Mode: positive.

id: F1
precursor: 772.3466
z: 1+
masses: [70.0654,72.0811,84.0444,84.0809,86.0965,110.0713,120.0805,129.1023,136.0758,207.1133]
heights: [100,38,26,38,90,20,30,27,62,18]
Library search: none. No confident formula. By mass alone: 136.0758 C8H10NO+, 129.1023 C6H13N2O+, 120.0805 C8H10N+, 110.0713 C5H8N3+, 86.0965 C5H12N+, 84.0809 C5H10N+, 84.0444 C4H6NO+, 72.0811 C4H10N+, 70.0654 C4H8N+. Often a marker: 136.0758 (tyrosine immonium), 120.0805 (phenylalanine immonium), 110.0713 (histidine immonium); isomers are possible. Eluted at 192 s.

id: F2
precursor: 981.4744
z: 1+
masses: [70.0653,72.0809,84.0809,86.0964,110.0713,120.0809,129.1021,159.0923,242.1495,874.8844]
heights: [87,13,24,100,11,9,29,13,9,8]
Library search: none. No confident formula. By mass alone: 129.1021 C6H13N2O+, 120.0809 C8H10N+, 110.0713 C5H8N3+, 86.0964 C5H12N+, 84.0809 C5H10N+, 72.0809 C4H10N+, 70.0653 C4H8N+. Often a marker: 86.0964 (leucine or isoleucine immonium), 84.0809 (lysine or pipecolate immonium), 70.0653 (proline immonium); isomers are possible. Eluted at 206 s.

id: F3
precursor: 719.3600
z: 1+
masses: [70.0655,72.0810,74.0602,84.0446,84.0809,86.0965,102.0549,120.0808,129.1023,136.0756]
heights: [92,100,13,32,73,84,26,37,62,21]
annotation: ["C4H8N+","C4H10N+","C3H8NO+","C4H6NO+","C5H10N+","C5H12N+","C4H8NO2+","C8H10N+","C6H13N2O+","C8H10NO+"]
Tentative composition C34H51N6O11+. This scan alone may not settle the call. Estimated probability 0.74. Eluted at 213 s.

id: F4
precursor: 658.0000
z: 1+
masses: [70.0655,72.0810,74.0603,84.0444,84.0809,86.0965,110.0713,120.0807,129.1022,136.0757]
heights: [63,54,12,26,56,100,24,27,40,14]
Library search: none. No confident formula. By mass alone: 136.0757 C8H10NO+, 129.1022 C6H13N2O+, 120.0807 C8H10N+, 110.0713 C5H8N3+, 86.0965 C5H12N+, 84.0809 C5H10N+, 84.0444 C4H6NO+, 74.0603 C3H8NO+, 72.0810 C4H10N+, 70.0655 C4H8N+. Often a marker: 120.0807 (phenylalanine immonium), 110.0713 (histidine immonium), 86.0965 (leucine or isoleucine immonium); isomers are possible. Eluted at 227 s.

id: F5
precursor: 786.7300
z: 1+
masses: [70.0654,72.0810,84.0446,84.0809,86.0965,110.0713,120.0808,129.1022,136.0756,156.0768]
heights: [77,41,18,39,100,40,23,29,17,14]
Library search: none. No confident formula. By mass alone: 156.0768 C6H10N3O2+, 136.0756 C8H10NO+, 129.1022 C6H13N2O+, 120.0808 C8H10N+, 110.0713 C5H8N3+, 86.0965 C5H12N+, 84.0809 C5H10N+, 84.0446 C4H6NO+, 72.0810 C4H10N+, 70.0654 C4H8N+. Often a marker: 136.0756 (tyrosine immonium), 120.0808 (phenylalanine immonium), 110.0713 (histidine immonium); isomers are possible. Eluted at 236 s.

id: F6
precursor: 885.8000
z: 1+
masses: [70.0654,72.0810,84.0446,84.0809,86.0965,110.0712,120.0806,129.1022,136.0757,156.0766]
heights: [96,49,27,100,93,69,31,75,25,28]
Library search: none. No confident formula. By mass alone: 156.0766 C6H10N3O2+, 136.0757 C8H10NO+, 129.1022 C6H13N2O+, 120.0806 C8H10N+, 110.0712 C5H8N3+, 86.0965 C5H12N+, 84.0809 C5H10N+, 84.0446 C4H6NO+, 72.0810 C4H10N+, 70.0654 C4H8N+. Often a marker: 136.0757 (tyrosine immonium), 120.0806 (phenylalanine immonium), 110.0712 (histidine immonium); isomers are possible. Eluted at 246 s.

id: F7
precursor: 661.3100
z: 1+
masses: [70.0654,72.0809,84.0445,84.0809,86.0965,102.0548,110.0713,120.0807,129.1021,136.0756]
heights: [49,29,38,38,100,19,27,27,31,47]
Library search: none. No confident formula. By mass alone: 136.0756 C8H10NO+, 129.1021 C6H13N2O+, 120.0807 C8H10N+, 110.0713 C5H8N3+, 102.0548 C4H8NO2+, 86.0965 C5H12N+, 84.0809 C5H10N+, 84.0445 C4H6NO+, 72.0809 C4H10N+, 70.0654 C4H8N+. Often a marker: 136.0756 (tyrosine immonium), 120.0807 (phenylalanine immonium), 110.0713 (histidine immonium); isomers are possible. Eluted at 247 s.

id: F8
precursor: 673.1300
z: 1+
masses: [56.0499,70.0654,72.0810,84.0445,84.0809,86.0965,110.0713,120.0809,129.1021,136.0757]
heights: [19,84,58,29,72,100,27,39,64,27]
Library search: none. No confident formula. By mass alone: 136.0757 C8H10NO+, 129.1021 C6H13N2O+, 120.0809 C8H10N+, 110.0713 C5H8N3+, 86.0965 C5H12N+, 84.0809 C5H10N+, 84.0445 C4H6NO+, 72.0810 C4H10N+, 70.0654 C4H8N+, 56.0499 C3H6N+. Often a marker: 136.0757 (tyrosine immonium), 120.0809 (phenylalanine immonium), 110.0713 (histidine immonium); isomers are possible. Eluted at 253 s.

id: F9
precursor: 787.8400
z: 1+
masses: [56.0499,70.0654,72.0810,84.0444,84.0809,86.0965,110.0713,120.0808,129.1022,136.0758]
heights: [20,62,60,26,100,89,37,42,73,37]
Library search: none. No confident formula. By mass alone: 136.0758 C8H10NO+, 129.1022 C6H13N2O+, 120.0808 C8H10N+, 110.0713 C5H8N3+, 86.0965 C5H12N+, 84.0809 C5H10N+, 84.0444 C4H6NO+, 72.0810 C4H10N+, 70.0654 C4H8N+, 56.0499 C3H6N+. Often a marker: 136.0758 (tyrosine immonium), 120.0808 (phenylalanine immonium), 110.0713 (histidine immonium); isomers are possible. Eluted at 259 s.

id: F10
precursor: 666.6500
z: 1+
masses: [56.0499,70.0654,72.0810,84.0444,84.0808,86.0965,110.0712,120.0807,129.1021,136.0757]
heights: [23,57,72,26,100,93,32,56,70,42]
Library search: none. Formula candidates: C41H84N3O3+ (97% of fragment height). By mass alone: 136.0757 C8H10NO+, 129.1021 C6H13N2O+, 120.0807 C8H10N+, 110.0712 C5H8N3+, 86.0965 C5H12N+, 84.0808 C5H10N+, 84.0444 C4H6NO+, 72.0810 C4H10N+, 70.0654 C4H8N+, 56.0499 C3H6N+. Often a marker: 136.0757 (tyrosine immonium), 120.0807 (phenylalanine immonium), 110.0712 (histidine immonium); isomers are possible. Eluted at 260 s.

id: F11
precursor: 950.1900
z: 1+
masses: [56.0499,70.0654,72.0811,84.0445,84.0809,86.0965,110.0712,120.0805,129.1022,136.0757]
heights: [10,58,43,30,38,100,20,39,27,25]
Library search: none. No confident formula. By mass alone: 136.0757 C8H10NO+, 129.1022 C6H13N2O+, 120.0805 C8H10N+, 110.0712 C5H8N3+, 86.0965 C5H12N+, 84.0809 C5H10N+, 84.0445 C4H6NO+, 72.0811 C4H10N+, 70.0654 C4H8N+, 56.0499 C3H6N+. Often a marker: 136.0757 (tyrosine immonium), 120.0805 (phenylalanine immonium), 110.0712 (histidine immonium); isomers are possible. Eluted at 314 s.

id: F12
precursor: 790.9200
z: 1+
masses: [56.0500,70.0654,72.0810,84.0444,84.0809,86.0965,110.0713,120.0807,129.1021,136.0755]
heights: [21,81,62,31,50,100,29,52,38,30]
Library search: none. No confident formula. By mass alone: 136.0755 C8H10NO+, 129.1021 C6H13N2O+, 120.0807 C8H10N+, 110.0713 C5H8N3+, 86.0965 C5H12N+, 84.0809 C5H10N+, 84.0444 C4H6NO+, 72.0810 C4H10N+, 70.0654 C4H8N+, 56.0500 C3H6N+. Often a marker: 136.0755 (tyrosine immonium), 120.0807 (phenylalanine immonium), 110.0713 (histidine immonium); isomers are possible. Eluted at 317 s.

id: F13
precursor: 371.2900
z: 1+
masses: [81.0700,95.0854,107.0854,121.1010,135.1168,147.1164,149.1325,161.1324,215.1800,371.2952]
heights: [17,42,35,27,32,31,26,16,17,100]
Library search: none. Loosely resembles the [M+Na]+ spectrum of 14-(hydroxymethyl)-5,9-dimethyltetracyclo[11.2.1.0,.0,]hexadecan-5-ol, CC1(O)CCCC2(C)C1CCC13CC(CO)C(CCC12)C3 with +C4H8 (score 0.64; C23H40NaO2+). Formula candidates: C20H39N2O4+ (72% of fragment height). If right, neutral C20H38N2O4, [M+H]+. If C20H39N2O4+: fragments: 161.1324 C12H17+, 149.1325 C11H17+, 147.1164 C11H15+, 135.1168 C10H15+, 121.1010 C9H13+, 107.0854 C8H11+, 95.0854 C7H11+, 81.0700 C6H9+. Eluted at 393 s.

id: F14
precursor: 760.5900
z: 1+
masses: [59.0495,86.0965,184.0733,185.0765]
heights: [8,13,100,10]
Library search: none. No confident formula. By mass alone: 86.0965 C5H12N+, 59.0495 C3H7O+. Eluted at 493 s.

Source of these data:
Species: Mus musculus
MS platform: Q Exactive
Study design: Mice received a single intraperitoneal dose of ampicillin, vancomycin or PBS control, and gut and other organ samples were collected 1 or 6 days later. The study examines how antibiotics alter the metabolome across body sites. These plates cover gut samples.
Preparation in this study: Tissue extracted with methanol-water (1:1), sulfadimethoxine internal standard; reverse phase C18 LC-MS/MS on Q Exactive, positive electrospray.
Extract: methanol-water (1:1)
Method: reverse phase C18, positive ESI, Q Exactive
Material: colon
Study: ABX 3D Mouse Plates 1-16
MassIVE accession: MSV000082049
